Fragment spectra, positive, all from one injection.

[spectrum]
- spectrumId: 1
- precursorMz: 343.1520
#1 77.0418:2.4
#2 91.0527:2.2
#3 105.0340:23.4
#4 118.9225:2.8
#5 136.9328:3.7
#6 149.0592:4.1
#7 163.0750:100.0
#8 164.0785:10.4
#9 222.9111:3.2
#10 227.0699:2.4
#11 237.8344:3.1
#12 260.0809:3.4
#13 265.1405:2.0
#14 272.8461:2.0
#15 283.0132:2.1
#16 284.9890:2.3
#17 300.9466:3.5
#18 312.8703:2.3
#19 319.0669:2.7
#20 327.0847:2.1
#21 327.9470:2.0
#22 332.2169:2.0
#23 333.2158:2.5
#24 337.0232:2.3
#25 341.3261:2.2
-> Likely Di(propylene glycol) dibenzoate, CC(COCC(C)OC(=O)c1ccccc1)OC(=O)c1ccccc1 or a close isomer (C20H22O5, [M+H]+). This scan alone may not settle the call. (p = 0.72). It comes off at 12.5 min.
Candidates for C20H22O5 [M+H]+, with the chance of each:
- Di(propylene glycol) dibenzoate, CC(COCC(C)OC(=O)c1ccccc1)OC(=O)c1ccccc1, p=0.40
- 2-(2-benzoyloxypropoxy)propyl benzoate, CC(COC(=O)c1ccccc1)OCC(C)OC(=O)c1ccccc1, p=0.09
- 3-(3-benzoyloxypropoxy)propyl benzoate, O=C(OCCCOCCCOC(=O)c1ccccc1)c1ccccc1, p=0.08
- 2-(1-benzoyloxypropan-2-yloxy)propyl benzoate, CC(COC(=O)c1ccccc1)OC(C)COC(=O)c1ccccc1, p=0.07
- something else, p=0.36
Peak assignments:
- 105.0340 = C7H5O+
- 149.0592 = C9H9O2+
- 163.0750 = C10H11O2+

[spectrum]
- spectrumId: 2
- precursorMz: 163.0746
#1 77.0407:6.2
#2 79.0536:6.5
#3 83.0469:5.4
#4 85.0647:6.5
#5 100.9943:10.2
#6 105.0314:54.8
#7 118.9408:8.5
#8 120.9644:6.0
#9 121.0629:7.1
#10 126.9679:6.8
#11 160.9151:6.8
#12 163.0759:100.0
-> Ion formula C10H11O2+; adduct and structure open. This scan alone may not settle the call. It comes off at 12.5 min.

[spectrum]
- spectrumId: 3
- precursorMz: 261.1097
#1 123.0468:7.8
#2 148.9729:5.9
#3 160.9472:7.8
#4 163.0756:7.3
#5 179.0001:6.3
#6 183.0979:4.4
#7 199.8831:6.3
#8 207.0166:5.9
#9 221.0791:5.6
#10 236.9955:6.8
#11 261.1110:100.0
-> Ion formula C13H18NaO4+; adduct and structure open. Another ion of the same compound would help confirm this. It comes off at 12.5 min.

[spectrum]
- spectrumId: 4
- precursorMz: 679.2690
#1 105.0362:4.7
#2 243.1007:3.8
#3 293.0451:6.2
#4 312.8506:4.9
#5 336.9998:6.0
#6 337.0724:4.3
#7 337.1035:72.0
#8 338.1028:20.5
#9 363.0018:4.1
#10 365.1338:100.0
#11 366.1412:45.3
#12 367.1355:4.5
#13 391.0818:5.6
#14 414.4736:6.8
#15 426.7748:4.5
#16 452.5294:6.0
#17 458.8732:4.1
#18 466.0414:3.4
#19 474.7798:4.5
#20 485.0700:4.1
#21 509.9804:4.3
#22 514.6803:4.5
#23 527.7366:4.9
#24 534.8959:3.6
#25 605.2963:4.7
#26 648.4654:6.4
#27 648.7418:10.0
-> Ranked ion formulas (unconfirmed): C36H43N2O9S+ 0.10. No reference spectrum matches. It comes off at 12.5 min.

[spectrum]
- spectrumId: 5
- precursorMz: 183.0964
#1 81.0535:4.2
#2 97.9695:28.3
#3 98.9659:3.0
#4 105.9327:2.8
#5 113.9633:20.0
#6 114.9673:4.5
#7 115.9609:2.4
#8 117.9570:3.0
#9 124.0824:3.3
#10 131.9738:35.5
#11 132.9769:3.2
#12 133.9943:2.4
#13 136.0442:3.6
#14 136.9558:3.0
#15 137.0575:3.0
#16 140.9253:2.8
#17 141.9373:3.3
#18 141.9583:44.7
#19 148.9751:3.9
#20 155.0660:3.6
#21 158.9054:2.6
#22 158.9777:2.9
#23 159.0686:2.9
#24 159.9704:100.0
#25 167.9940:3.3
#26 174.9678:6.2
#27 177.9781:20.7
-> Likely inorganic or metal-containing ion. (p = 0.80). It comes off at 12.6 min.

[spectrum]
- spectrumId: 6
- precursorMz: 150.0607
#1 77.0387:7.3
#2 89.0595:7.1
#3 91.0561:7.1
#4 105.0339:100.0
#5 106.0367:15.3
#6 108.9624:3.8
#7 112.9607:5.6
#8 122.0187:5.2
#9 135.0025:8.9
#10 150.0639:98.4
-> Best ion formula, uncertain: C7H10NaO2+. What was isolated is the M+1 isotope of that ion. It comes off at 12.6 min.

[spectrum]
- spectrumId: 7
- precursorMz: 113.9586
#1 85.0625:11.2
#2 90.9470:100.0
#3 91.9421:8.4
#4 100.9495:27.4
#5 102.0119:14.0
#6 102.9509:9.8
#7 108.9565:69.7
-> Likely inorganic or metal-containing ion. This scan alone may not settle the call. (p = 0.53). It comes off at 12.7 min.

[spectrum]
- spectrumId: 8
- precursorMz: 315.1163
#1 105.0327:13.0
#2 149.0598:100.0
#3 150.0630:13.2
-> Ranked ion formulas (unconfirmed): C11H20N2NaO7+ 0.19. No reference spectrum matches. It comes off at 12.8 min.

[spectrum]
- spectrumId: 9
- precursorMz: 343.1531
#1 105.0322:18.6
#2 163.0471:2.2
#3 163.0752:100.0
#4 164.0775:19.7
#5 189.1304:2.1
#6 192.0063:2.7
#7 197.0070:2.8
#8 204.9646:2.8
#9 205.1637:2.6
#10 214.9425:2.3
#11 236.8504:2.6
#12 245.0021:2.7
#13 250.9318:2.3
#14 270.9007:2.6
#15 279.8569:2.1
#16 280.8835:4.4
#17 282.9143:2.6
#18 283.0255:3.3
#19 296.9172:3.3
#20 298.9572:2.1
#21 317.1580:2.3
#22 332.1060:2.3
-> Likely Di(propylene glycol) dibenzoate, CC(COCC(C)OC(=O)c1ccccc1)OC(=O)c1ccccc1 (C20H22O5, [M+H]+). This scan alone may not settle the call. (p = 0.73). It comes off at 12.8 min.
Candidates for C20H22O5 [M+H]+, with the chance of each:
- Di(propylene glycol) dibenzoate, CC(COCC(C)OC(=O)c1ccccc1)OC(=O)c1ccccc1, p=0.73
- 2-(2-benzoyloxypropoxy)propyl benzoate, CC(COC(=O)c1ccccc1)OCC(C)OC(=O)c1ccccc1, p=0.04
- something else, p=0.23
Peak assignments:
- 163.0752 = C10H11O2+ (*CC(C)OC(=O)c1ccccc1)

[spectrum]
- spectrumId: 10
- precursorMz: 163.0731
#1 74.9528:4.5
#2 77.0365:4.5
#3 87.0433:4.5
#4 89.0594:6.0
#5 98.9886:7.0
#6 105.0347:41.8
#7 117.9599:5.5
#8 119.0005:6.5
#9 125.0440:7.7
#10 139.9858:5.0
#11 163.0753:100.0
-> Fragments with one fitting formula: 89.0594 C4H9O2+, 87.0433 C4H7O2+. Formula: undetermined. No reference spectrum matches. It comes off at 12.9 min.

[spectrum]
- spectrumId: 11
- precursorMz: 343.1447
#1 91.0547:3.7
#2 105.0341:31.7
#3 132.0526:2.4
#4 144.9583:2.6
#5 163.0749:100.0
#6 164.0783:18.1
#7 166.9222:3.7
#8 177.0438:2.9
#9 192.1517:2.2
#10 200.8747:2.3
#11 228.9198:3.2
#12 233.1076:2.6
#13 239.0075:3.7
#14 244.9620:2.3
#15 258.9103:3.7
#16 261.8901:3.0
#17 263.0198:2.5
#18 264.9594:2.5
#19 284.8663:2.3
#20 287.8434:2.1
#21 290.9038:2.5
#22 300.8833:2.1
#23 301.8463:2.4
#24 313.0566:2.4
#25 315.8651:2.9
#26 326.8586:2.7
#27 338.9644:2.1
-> Ranked ion formulas (unconfirmed): C22H19N2O2+ 0.13. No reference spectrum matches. It comes off at 12.9 min.

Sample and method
Source: Homo sapiens
Acquired on: maXis
Material: feces
Data set: Danone fermentation study
